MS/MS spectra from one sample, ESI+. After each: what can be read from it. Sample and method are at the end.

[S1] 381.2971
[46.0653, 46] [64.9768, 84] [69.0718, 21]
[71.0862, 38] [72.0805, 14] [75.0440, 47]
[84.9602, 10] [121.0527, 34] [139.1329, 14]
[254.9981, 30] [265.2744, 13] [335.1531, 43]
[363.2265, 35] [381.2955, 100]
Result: Fragments with one fitting formula: 75.0440 C3H7O2+, 72.0805 C4H10N+, 46.0653 C2H8N+. No formula scored well. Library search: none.

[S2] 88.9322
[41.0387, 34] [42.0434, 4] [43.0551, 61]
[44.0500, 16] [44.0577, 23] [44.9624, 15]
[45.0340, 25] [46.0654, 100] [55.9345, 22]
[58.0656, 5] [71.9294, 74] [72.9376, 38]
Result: Reads as iron adduct ion (FeHO2+).

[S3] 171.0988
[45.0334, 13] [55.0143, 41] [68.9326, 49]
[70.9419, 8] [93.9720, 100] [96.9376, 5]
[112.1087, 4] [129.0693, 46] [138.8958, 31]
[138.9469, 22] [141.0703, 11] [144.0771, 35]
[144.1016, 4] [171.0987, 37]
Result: Fragments with one fitting formula: 45.0334 C2H5O+. No formula scored well. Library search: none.

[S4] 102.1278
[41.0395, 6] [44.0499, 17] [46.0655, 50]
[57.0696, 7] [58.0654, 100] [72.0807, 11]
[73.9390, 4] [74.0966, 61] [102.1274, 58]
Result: Likely Triethylamine, CCN(CC)CC (C6H15N, [M+H]+). Class: Organonitrogen compounds.
Assigned peaks: 41.0395: C3H5+ | 44.0499: C2H6N+ | 46.0655: C2H8N+ | 57.0696: C4H9+ | 58.0654: C3H8N+ | 72.0807: C4H10N+ | 74.0966: C4H12N+ | 102.1274: precursor
Possible structures for C6H15N [M+H]+ (probability): Triethylamine, CCN(CC)CC (0.80) | none of these (0.20)

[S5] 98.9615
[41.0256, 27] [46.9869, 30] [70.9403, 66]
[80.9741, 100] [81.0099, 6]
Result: Likely inorganic or metal-containing ion.

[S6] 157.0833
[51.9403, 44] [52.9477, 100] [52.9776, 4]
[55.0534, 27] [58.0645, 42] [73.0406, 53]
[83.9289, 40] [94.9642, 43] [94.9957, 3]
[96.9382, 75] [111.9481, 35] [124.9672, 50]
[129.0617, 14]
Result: Fragments with one fitting formula: 55.0534 C4H7+. No formula scored well. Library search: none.

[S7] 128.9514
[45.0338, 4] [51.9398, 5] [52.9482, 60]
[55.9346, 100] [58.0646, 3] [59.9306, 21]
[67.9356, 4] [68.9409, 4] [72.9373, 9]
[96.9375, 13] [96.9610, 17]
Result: Likely inorganic or metal-containing ion.

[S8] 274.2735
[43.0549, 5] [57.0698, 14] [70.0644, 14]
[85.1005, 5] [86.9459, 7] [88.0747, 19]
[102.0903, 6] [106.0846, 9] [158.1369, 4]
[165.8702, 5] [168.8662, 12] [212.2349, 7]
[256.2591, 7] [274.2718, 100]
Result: [M+H]+ of C16H35NO2; a weak lead is Lauryldiethanolamine, CCCCCCCCCCCCN(CCO)CCO or something close to it.

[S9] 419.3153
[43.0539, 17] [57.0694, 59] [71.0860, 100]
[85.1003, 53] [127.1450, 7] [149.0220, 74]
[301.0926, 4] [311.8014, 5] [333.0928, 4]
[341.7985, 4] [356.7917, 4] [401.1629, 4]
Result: Tentative composition C26H43O4+. The call may need more than this one scan.
Assigned peaks: 43.0539: C3H7+ | 57.0694: C4H9+ | 71.0860: C5H11+ | 85.1003: C6H13+ | 149.0220: C8H5O3+

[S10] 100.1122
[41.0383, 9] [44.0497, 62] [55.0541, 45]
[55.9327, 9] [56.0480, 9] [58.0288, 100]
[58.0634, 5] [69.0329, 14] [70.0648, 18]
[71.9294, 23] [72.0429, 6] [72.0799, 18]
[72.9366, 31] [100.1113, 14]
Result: C6H14N+; most likely C6H13N as [M+H]+. No structure assigned.

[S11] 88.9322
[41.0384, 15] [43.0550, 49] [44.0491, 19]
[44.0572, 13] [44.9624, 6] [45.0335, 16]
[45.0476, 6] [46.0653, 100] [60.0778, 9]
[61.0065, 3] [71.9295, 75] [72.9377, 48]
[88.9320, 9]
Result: Reads as iron adduct ion (FeHO2+).

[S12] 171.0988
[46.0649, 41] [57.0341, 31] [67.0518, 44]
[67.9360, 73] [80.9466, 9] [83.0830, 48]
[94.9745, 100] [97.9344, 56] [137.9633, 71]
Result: Fragments with one fitting formula: 46.0649 C2H8N+. No formula scored well. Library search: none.

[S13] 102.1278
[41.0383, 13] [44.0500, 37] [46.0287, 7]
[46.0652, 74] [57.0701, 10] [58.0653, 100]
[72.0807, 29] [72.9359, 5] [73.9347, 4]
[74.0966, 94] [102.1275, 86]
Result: Likely Triethylamine, CCN(CC)CC (C6H15N, [M+H]+). Class: Organonitrogen compounds.
Assigned peaks: 41.0383: C3H5+ | 44.0500: C2H6N+ | 46.0652: C2H8N+ | 57.0701: C4H9+ | 58.0653: C3H8N+ | 72.0807: C4H10N+ | 74.0966: C4H12N+ | 102.1275: precursor
Possible structures for C6H15N [M+H]+ (probability): Triethylamine, CCN(CC)CC (0.80) | none of these (0.20)

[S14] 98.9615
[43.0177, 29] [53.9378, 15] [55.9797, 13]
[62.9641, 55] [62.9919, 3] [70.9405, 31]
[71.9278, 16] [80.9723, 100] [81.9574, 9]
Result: Likely inorganic or metal-containing ion.

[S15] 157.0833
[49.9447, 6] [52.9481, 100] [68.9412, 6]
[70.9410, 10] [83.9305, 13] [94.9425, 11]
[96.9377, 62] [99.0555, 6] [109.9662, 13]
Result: Likely inorganic or metal-containing ion.

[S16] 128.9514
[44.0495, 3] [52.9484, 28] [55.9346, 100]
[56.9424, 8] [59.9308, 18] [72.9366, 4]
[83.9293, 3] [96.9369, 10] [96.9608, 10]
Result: Likely inorganic or metal-containing ion.

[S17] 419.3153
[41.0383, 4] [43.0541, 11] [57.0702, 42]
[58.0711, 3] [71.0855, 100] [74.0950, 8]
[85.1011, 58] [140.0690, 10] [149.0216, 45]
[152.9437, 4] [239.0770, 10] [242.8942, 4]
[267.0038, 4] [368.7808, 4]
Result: Tentative composition C26H43O4+. The call may need more than this one scan.
Assigned peaks: 41.0383: C3H5+ | 43.0541: C3H7+ | 57.0702: C4H9+ | 71.0855: C5H11+ | 85.1011: C6H13+

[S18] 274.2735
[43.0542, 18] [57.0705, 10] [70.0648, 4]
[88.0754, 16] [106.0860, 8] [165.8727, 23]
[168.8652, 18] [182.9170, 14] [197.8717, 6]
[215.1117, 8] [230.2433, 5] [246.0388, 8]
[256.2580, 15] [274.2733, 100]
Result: Composition C16H36NO2+; not identified further.

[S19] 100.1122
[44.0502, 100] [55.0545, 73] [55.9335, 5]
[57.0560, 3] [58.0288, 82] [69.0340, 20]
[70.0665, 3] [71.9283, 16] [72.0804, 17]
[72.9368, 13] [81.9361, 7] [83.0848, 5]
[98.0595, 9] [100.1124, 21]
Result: Tentative composition C6H14N+. The call may need more than this one scan.
Assigned peaks: 44.0502: C2H6N+ | 55.0545: C4H7+ | 72.0804: C4H10N+ | 83.0848: C6H11+ | 100.1124: precursor
Possible structures for C6H13N [M+H]+ (probability): CC1CCCCN1 (0.09) | Cyclohexylamine, NC1CCCCC1 (0.05) | none of these (0.86)

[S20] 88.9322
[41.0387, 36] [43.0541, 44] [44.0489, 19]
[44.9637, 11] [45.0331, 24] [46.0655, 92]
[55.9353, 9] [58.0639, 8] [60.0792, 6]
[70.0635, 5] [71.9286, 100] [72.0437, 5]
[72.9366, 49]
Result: Reads as iron adduct ion (FeHO2+).

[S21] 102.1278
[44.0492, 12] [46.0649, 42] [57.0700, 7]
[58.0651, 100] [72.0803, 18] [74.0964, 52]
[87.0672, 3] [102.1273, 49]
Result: Likely Triethylamine, CCN(CC)CC (C6H15N, [M+H]+). Class: Organonitrogen compounds.
Assigned peaks: 44.0492: C2H6N+ | 46.0649: C2H8N+ | 57.0700: C4H9+ | 58.0651: C3H8N+ | 72.0803: C4H10N+ | 74.0964: C4H12N+ | 102.1273: precursor
Possible structures for C6H15N [M+H]+ (probability): Triethylamine, CCN(CC)CC (0.80) | none of these (0.20)

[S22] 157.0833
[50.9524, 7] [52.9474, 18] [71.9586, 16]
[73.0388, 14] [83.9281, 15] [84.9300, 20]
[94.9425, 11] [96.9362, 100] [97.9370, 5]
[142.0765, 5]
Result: Likely inorganic or metal-containing ion.

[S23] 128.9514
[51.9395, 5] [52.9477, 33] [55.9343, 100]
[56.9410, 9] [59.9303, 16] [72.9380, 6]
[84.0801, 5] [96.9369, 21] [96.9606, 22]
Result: Likely inorganic or metal-containing ion.

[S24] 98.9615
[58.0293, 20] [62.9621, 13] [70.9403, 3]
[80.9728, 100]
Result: Likely inorganic or metal-containing ion.

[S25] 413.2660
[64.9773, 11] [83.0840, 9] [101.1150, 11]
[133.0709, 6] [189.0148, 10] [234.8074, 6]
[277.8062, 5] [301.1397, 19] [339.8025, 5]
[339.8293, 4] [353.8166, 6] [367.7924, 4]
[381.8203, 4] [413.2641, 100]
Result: Tentative composition C24H38NaO4+.

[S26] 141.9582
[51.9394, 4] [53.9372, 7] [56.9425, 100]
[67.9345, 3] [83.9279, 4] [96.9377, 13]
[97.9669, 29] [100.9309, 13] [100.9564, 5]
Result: Likely inorganic or metal-containing ion.

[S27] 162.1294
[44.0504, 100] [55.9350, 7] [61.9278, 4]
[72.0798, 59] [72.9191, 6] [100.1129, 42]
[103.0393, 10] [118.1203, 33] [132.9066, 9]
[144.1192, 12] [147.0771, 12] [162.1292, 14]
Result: Mass differences fit H2O to 144.1192. No formula scored well. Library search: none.

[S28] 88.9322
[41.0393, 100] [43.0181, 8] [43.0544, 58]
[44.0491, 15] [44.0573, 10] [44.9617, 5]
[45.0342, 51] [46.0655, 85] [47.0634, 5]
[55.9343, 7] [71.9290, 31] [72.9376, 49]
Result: Reads as iron adduct ion (FeHO2+).

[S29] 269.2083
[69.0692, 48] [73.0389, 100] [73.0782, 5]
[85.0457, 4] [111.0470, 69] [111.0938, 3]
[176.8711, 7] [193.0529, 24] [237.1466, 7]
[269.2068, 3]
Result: Fragments with one fitting formula: 69.0692 C5H9+. No formula scored well. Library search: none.

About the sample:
Sample origin: Homo sapiens
Instrument: 6545 Q-TOF LC/MS
Study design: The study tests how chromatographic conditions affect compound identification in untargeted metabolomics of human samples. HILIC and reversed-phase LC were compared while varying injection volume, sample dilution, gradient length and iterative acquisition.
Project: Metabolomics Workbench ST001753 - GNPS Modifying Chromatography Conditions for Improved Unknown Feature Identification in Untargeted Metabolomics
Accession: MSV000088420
